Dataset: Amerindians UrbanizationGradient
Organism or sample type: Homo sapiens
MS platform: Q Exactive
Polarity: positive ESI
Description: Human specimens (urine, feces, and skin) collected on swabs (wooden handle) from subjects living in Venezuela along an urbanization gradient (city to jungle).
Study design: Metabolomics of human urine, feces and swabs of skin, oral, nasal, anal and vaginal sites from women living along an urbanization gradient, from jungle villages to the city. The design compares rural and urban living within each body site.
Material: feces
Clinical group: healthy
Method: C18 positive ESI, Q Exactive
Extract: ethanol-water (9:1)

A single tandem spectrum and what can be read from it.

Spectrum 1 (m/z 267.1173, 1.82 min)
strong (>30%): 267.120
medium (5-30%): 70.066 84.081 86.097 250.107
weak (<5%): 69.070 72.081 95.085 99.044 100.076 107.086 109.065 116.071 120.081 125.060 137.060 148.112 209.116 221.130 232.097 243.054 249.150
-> Low-mass fragments fit 148.112 C10H14N+, 120.081 C8H10N+, 116.071 C5H10NO2+, 107.086 C8H11+, 95.085 C7H11+, 86.097 C5H12N+, 84.081 C5H10N+, 72.081 C4H10N+, 70.066 C4H8N+, 69.070 C5H9+. Often a marker: 86.097 (leucine or isoleucine immonium), 84.081 (lysine or pipecolate immonium), 70.066 (proline immonium); isomers are possible. Formula candidates: C13H19N2O2S+ (score 0.33, explains 77%); C9H19N2O7+ (score 0.09, explains 68%).
